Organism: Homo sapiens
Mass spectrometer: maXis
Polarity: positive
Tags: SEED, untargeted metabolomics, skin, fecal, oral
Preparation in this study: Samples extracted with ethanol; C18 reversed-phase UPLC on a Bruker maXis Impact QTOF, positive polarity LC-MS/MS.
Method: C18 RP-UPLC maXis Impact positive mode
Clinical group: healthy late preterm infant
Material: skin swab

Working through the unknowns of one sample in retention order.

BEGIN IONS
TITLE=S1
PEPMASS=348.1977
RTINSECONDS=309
93.071 2
96.087 2
105.031 5
109.103 2
113.059 100 C6H9O2+ (piece *CCOC(=O)C(=C)C)
114.062 7
119.086 2
121.026 13
122.032 3
149.058 23
149.094 2
151.069 2
165.053 27 C9H9O3+
247.084 2
END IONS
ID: [M+NH4]+ of C16H26O7, probably Tetraethylene glycol dimethacrylate, C=C(C)C(=O)OCCOCCOCCOCCOC(=O)C(=C)C. A better scan would help confirm this.
Structure candidates for C16H26O7 [M+NH4]+, most likely first: Tetraethylene glycol dimethacrylate, C=C(C)C(=O)OCCOCCOCCOCCOC(=O)C(=C)C: 0.70; something else: 0.30

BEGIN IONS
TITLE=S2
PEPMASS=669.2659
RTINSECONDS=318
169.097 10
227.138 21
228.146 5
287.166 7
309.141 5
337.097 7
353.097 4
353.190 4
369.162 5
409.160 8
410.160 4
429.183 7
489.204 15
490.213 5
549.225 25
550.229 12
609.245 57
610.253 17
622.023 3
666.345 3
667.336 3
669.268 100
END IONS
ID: Tentative composition C30H46NaO15+. A better scan would help confirm this.

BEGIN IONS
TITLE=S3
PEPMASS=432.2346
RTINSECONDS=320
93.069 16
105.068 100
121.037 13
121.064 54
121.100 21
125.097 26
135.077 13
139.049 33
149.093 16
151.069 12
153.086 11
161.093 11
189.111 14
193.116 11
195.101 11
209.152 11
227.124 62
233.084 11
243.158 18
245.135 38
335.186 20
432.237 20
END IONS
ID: Composition C24H34NO6+; not identified further. A better scan would help confirm this.
